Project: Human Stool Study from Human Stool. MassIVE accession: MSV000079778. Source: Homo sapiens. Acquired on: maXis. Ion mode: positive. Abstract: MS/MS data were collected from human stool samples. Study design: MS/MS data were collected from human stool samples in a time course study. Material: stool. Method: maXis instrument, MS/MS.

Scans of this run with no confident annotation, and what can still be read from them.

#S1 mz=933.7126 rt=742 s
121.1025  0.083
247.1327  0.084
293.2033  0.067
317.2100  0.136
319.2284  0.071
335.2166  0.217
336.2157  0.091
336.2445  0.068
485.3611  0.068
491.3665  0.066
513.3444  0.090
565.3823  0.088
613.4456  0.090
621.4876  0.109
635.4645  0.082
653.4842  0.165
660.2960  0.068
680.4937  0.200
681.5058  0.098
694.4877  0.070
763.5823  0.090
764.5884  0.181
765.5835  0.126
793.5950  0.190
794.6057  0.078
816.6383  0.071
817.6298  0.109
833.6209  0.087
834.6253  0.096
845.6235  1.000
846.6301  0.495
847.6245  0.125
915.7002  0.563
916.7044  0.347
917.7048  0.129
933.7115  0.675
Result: Precursor loses H2O to 915.7002. Small ions: 121.1025 C9H13+. No formula scored well. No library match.

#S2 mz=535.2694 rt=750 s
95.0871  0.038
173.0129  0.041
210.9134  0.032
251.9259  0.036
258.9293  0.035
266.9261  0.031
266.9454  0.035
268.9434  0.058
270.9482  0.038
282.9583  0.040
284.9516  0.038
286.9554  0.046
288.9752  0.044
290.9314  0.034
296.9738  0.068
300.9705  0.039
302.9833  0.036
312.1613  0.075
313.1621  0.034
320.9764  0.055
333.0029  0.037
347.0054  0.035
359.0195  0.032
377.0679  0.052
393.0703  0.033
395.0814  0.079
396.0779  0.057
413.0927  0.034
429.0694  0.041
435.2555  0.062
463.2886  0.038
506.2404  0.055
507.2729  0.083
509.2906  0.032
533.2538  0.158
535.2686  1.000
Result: Precursor loses CO to 507.2729. Small ions: 95.0871 C7H11+. No formula scored well. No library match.

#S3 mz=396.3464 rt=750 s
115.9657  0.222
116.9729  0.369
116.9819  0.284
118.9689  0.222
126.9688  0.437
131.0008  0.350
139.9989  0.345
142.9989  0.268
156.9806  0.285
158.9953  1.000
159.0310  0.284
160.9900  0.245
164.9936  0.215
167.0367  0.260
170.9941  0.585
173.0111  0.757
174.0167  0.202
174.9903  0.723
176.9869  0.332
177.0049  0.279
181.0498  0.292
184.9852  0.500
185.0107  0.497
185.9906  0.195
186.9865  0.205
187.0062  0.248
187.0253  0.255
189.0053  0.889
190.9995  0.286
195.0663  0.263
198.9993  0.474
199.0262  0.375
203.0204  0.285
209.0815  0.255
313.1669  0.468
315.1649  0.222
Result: Ion formula probably C24H46NO3+. Much of the strong signal is not assigned to this ion.

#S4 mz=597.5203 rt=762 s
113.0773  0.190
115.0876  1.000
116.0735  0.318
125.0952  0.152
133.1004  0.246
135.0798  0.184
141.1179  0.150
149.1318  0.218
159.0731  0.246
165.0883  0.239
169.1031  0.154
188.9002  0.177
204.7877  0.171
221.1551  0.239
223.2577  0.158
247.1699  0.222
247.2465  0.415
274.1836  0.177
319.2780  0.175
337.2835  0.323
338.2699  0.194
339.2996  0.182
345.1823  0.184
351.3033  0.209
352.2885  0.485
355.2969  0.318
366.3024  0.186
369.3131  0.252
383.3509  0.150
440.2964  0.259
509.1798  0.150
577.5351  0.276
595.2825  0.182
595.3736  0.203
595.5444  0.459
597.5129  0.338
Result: [M+H]+ of C35H68N2O5; a weak lead is CCCCCCCCCCCCCCC(=O)OC(CCCCCCC)CCCCCCC(=O)NC(CCCN)C(=O)O or something close to it. A better scan would help confirm this.
Structure candidates for C35H68N2O5 [M+H]+, most likely first: NAOrn 14:0/16:0, CCCCCCCCCCCCCC(=O)OC(CCCCCCCC)CCCCCCC(=O)NC(CCCN)C(=O)O 0.10; CCCCCCCCCCCCCCC(=O)OC(CCCCCCC)CCCCCCC(=O)NC(CCCN)C(=O)O 0.04; CCCCCCCCCCCCCCCC(=O)OC(CCCCCC)CCCCCCC(=O)NC(CCCN)C(=O)O 0.03; none of these 0.83
Peaks: m/z 115.0876 C5H11N2O+; m/z 125.0952 C8H13O+; m/z 133.1004 C10H13+; m/z 135.0798 C9H11O+; m/z 149.1318 C11H17+; m/z 165.0883 C5H13N2O4+; m/z 169.1031 C13H13+; m/z 221.1551 C14H21O2+; m/z 247.1699 C16H23O2+; m/z 274.1836 C17H24NO2+; m/z 319.2780 C20H35N2O+; m/z 337.2835 C20H37N2O2+; m/z 338.2699 C20H36NO3+; m/z 339.2996 C20H39N2O2+; m/z 351.3033 C21H39N2O2+; m/z 352.2885 C21H38NO3+; m/z 355.2969 C20H39N2O3+; m/z 366.3024 C22H40NO3+; m/z 369.3131 C21H41N2O3+; m/z 383.3509 C24H47O3+

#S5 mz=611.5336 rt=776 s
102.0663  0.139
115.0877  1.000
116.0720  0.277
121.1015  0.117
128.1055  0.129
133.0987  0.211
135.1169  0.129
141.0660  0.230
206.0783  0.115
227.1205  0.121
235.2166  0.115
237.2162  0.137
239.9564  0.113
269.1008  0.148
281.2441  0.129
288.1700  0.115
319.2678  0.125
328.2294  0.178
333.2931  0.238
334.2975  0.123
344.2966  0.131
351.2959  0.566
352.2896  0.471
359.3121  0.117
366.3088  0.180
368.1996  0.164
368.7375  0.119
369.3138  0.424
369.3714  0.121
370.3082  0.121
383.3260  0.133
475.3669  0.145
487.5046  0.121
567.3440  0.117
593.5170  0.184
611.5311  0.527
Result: Likely NAOrn 15:0/16:0, CCCCCCCCCCCCCCC(=O)OC(CCCCCCCC)CCCCCCC(=O)NC(CCCN)C(=O)O or a close isomer (C36H70N2O5, [M+H]+).
Structure candidates for C36H70N2O5 [M+H]+, most likely first: NAOrn 15:0/16:0, CCCCCCCCCCCCCCC(=O)OC(CCCCCCCC)CCCCCCC(=O)NC(CCCN)C(=O)O 0.22; CCCCCCCCCCCCCC(=O)OC(CCCCCCCC)CCCCCCCC(=O)NC(CCCN)C(=O)O 0.15; 5-amino-2-(9-decanoyloxyhenicosanoylamino)pentanoic acid, CCCCCCCCCCCCC(CCCCCCCC(=O)NC(CCCN)C(=O)O)OC(=O)CCCCCCCCC 0.06; 5-amino-2-(9-undecanoyloxyicosanoylamino)pentanoic acid, CCCCCCCCCCCC(CCCCCCCC(=O)NC(CCCN)C(=O)O)OC(=O)CCCCCCCCCC 0.06; 5-amino-2-(9-dodecanoyloxynonadecanoylamino)pentanoic acid, CCCCCCCCCCCC(=O)OC(CCCCCCCCCC)CCCCCCCC(=O)NC(CCCN)C(=O)O 0.05; none of these 0.46
Peaks: m/z 115.0877 C5H11N2O+; m/z 116.0720 C5H10NO2+; m/z 121.1015 C9H13+; m/z 128.1055 C7H14NO+; m/z 133.0987 C5H13N2O2+; m/z 135.1169 C10H15+; m/z 141.0660 C6H9N2O2+; m/z 235.2166 C15H27N2+; m/z 319.2678 C21H35O2+; m/z 328.2294 C21H30NO2+; m/z 333.2931 C21H37N2O+; m/z 334.2975 C18H40NO4+; m/z 352.2896 C21H38NO3+; m/z 369.3138 C21H41N2O3+; m/z 369.3714 C24H49O2+; m/z 383.3260 C22H43N2O3+; m/z 487.5046 C33H63N2+; m/z 611.5311 C36H71N2O5+ (precursor)

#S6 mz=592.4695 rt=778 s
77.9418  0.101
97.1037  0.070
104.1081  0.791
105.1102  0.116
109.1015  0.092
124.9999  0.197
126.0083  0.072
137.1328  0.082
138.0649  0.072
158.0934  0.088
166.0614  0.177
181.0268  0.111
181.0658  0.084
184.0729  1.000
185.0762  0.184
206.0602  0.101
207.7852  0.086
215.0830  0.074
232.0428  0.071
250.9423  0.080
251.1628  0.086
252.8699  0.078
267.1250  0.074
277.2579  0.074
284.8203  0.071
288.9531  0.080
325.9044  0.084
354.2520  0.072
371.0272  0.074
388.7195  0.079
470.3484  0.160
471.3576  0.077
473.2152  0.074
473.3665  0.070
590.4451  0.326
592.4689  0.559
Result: Probably LPC O-24:1, C32H66NO6P, as [M+H]+.
Peaks: m/z 104.1081 C5H14NO+; m/z 109.1015 C8H13+; m/z 124.9999 C2H6O4P+; m/z 137.1328 C10H17+; m/z 166.0614 C5H13NO3P+; m/z 181.0268 C5H10O5P+; m/z 184.0729 C5H15NO4P+; m/z 215.0830 C10H16O3P+; m/z 251.1628 C15H23O3+; m/z 592.4689 C32H67NO6P+ (precursor)

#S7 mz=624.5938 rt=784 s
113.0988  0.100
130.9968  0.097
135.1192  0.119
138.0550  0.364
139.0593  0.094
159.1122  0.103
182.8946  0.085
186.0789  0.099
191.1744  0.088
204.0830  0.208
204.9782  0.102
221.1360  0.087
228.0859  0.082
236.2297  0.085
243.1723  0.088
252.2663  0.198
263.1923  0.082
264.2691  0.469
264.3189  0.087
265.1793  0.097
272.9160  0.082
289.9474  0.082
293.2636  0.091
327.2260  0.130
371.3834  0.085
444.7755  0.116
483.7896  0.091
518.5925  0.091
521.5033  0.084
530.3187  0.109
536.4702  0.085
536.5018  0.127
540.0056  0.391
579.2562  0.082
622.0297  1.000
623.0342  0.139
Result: Ion formula probably C39H78NO4+. Much of the strong signal is not assigned to this ion.

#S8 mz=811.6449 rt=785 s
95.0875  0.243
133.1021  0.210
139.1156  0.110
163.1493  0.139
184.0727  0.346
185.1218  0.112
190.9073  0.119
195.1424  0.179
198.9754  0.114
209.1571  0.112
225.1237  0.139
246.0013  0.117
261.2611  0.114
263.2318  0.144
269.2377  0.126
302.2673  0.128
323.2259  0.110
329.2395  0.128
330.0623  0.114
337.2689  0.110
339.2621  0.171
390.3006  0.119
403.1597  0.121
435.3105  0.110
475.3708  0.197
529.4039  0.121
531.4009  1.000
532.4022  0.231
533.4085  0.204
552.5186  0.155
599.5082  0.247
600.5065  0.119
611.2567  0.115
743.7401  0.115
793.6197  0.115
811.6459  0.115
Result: Small ions: 163.1493 C12H19+, 95.0875 C7H11+. No formula scored well. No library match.

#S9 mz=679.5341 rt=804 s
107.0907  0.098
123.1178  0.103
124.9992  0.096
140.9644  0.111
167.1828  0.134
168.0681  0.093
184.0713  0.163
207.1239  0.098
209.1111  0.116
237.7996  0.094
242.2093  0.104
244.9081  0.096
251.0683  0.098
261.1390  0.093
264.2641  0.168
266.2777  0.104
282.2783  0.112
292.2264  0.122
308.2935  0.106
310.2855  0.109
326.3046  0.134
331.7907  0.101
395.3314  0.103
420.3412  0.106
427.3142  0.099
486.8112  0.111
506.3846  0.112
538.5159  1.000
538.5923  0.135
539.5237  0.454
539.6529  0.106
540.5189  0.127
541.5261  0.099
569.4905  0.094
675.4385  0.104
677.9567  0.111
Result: Precursor loses C2H8NO4P to 538.5159. Small ions: 123.1178 C9H15+. No formula scored well. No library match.

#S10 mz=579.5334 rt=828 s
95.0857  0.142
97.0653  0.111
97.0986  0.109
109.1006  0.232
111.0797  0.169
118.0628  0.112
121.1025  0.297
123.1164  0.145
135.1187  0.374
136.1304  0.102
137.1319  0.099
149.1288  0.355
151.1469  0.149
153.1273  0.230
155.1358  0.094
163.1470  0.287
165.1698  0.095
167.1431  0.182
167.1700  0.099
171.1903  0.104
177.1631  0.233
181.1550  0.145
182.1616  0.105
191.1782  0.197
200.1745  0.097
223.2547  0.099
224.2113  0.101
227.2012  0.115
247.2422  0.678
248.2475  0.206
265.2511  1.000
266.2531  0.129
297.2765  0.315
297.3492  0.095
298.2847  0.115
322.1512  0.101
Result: Ion formula probably C37H71O4+.
Peaks: m/z 95.0857 C7H11+; m/z 97.0653 C6H9O+; m/z 109.1006 C8H13+; m/z 111.0797 C7H11O+; m/z 121.1025 C9H13+; m/z 123.1164 C9H15+; m/z 135.1187 C10H15+; m/z 137.1319 C10H17+; m/z 151.1469 C11H19+; m/z 153.1273 C10H17O+; m/z 163.1470 C12H19+; m/z 167.1431 C11H19O+; m/z 177.1631 C13H21+; m/z 191.1782 C14H23+; m/z 227.2012 C14H27O2+; m/z 247.2422 C18H31+; m/z 265.2511 C18H33O+; m/z 297.2765 C19H37O2+; m/z 297.3492 C21H45+

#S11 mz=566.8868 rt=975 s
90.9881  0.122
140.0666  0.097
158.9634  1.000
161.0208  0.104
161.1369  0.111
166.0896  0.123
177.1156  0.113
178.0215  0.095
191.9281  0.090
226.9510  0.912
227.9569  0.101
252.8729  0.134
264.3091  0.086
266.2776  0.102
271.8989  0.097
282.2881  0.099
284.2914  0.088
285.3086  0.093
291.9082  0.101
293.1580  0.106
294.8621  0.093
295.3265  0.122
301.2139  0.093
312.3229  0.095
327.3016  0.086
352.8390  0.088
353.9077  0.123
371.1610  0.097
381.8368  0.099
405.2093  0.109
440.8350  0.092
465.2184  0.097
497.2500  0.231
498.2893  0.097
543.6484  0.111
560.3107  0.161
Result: Likely inorganic or metal-containing ion. A better scan would help confirm this.
